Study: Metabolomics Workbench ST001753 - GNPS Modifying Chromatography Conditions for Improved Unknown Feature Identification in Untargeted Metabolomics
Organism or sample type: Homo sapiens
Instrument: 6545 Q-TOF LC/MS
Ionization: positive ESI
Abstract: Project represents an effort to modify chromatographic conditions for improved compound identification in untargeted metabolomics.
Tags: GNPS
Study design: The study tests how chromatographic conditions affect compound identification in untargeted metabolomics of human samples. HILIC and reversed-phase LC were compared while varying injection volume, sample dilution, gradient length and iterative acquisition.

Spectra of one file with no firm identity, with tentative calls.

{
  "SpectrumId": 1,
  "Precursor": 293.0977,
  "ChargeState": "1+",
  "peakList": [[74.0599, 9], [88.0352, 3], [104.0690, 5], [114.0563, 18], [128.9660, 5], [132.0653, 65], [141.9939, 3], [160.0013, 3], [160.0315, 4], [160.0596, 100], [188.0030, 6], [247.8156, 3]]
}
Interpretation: Best ion formula, uncertain: C10H17N2O8+. This spectrum alone may not be enough to confirm it.
Assigned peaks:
160.0596 C6H10NO4+
132.0653 C5H10NO3+
74.0599 C3H8NO+
Structure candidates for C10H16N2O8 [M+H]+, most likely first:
EDTA, O=C(O)CN(CCN(CC(=O)O)CC(=O)O)CC(=O)O (42%)
not listed (58%)

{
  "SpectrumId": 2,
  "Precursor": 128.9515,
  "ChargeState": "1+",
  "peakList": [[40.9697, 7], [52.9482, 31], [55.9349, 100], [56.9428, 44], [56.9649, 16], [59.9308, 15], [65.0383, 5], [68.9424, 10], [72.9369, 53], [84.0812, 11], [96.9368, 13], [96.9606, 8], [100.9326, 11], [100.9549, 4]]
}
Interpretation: Likely inorganic or metal-containing ion.

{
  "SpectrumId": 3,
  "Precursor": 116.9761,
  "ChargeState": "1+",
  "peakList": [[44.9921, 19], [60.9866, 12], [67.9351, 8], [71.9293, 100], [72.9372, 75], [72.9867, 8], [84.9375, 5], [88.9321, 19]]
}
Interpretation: Likely inorganic or metal-containing ion.

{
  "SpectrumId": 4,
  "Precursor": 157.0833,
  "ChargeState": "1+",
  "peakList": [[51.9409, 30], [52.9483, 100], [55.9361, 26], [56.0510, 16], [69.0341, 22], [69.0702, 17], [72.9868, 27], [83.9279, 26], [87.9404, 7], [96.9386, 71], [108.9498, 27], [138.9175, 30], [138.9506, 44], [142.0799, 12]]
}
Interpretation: Likely inorganic or metal-containing ion.

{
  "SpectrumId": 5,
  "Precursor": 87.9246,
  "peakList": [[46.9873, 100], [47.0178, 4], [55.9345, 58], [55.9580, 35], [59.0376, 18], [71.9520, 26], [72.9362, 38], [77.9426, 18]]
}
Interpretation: Likely inorganic or metal-containing ion.

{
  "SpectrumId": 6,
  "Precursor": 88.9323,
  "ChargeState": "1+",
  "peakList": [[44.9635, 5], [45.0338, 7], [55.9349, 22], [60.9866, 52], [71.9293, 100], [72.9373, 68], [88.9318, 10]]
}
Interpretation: Likely inorganic or metal-containing ion.

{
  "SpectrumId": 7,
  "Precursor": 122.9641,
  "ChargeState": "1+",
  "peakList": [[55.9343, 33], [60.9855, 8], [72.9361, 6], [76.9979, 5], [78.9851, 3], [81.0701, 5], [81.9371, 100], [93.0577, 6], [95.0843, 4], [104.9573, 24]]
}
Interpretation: Likely inorganic or metal-containing ion.

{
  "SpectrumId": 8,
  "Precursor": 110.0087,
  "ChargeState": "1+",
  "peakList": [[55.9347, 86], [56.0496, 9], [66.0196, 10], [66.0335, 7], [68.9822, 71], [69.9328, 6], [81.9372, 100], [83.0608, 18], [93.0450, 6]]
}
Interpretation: Likely inorganic or metal-containing ion.

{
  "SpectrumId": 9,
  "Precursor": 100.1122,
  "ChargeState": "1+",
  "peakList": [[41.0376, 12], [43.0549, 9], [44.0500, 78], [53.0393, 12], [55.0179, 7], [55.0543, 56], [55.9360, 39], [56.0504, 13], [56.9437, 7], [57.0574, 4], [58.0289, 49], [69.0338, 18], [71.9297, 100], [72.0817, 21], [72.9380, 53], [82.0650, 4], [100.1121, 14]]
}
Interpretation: Likely formula C6H13N ([M+H]+, ion C6H14N+).

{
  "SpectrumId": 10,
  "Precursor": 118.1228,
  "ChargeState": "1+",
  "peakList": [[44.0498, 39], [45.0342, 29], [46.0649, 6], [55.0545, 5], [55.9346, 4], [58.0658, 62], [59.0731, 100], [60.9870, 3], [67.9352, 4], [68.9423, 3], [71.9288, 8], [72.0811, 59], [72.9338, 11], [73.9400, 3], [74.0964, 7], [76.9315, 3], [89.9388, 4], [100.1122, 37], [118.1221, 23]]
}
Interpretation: [M+H]+ of C6H15NO, probably N,N-Diethylethanolamine, CCN(CC)CCO.
Assigned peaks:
118.1221 precursor
100.1122 C6H14N+ (loss of H2O)
74.0964 C4H12N+ (loss of C2H4O)
72.0811 C4H10N+ (loss of C2H6O)
58.0658 C3H8N+ (loss of C3H8O)
55.0545 C4H7+ (loss of C2H9NO)
46.0649 C2H8N+ (loss of C4H8O)
45.0342 C2H5O+ (loss of C4H11N)
44.0498 C2H6N+ (loss of C4H10O)
Structure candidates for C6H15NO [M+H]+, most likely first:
N,N-Diethylethanolamine, CCN(CC)CCO (79%)
not listed (21%)

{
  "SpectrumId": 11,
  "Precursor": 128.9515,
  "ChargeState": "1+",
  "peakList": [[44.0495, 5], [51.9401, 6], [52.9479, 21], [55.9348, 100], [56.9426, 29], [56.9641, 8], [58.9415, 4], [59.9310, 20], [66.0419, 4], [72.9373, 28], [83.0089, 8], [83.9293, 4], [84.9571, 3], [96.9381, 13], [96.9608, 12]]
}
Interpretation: Likely inorganic or metal-containing ion.

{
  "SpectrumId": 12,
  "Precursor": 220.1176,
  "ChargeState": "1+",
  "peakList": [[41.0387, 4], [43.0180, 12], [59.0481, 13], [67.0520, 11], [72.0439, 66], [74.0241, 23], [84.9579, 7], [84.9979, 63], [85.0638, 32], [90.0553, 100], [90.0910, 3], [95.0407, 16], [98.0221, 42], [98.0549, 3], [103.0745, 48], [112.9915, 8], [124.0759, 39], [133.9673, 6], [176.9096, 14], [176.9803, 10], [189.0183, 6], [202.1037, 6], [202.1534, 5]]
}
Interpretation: [M+H]+ of C9H17NO5; best candidate, uncertain: pantothenic acid, CC(C)(CO)C(O)C(=O)NCCC(=O)O.
Assigned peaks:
124.0759 C7H10NO+ (loss of C2H8O4)
103.0745 C5H11O2+
90.0553 C3H8NO2+
85.0638 C5H9O+
74.0241 C2H4NO2+
72.0439 C3H6NO+
59.0481 C3H7O+
43.0180 C2H3O+
Structure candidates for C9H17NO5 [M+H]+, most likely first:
pantothenic acid, CC(C)(CO)C(O)C(=O)NCCC(=O)O (58%)
3-[(2,4-dihydroxy-4-methylpentanoyl)amino]propanoic acid, CC(C)(O)CC(O)C(=O)NCCC(=O)O (4%)
2-[(2,4-dihydroxy-3,3-dimethylbutanoyl)amino]propanoic acid, CC(NC(=O)C(O)C(C)(C)CO)C(=O)O (3%)
not listed (35%)

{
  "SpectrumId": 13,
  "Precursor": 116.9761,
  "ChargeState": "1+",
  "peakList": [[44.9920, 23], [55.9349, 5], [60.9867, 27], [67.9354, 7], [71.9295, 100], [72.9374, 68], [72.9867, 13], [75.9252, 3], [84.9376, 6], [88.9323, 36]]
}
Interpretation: Likely inorganic or metal-containing ion.

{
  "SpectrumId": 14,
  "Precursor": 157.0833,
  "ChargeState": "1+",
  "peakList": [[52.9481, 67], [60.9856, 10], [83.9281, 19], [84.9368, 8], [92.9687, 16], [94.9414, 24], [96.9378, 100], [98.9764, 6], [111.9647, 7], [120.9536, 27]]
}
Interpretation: Likely inorganic or metal-containing ion.

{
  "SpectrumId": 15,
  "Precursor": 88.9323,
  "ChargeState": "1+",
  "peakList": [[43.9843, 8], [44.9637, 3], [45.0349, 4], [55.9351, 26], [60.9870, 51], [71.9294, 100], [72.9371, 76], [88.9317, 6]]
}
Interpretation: Likely inorganic or metal-containing ion.

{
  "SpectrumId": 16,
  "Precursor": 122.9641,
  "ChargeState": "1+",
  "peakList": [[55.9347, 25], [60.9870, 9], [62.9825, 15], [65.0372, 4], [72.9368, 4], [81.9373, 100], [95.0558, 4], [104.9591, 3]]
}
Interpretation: Likely inorganic or metal-containing ion.

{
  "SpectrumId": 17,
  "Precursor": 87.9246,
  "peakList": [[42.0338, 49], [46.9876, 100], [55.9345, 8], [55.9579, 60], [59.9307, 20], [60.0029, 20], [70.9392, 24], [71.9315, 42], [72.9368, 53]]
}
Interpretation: Likely inorganic or metal-containing ion.

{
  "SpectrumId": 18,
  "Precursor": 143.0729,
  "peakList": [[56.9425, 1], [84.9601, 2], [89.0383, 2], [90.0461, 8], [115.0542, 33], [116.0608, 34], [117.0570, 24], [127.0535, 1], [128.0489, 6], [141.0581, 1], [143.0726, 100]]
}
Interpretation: Losses from the precursor: HCN to 116.0608. Low-mass fragments fit 128.0489 C9H6N+, 115.0542 C9H7+, 89.0383 C7H5+.

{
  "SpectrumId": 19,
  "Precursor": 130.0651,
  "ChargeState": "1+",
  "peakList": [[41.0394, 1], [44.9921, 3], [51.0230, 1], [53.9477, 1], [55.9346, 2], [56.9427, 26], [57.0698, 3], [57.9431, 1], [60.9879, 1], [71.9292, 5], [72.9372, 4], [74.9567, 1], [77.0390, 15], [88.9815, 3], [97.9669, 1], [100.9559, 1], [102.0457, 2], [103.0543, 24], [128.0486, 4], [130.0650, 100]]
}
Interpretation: Composition C9H8N+; not identified further.
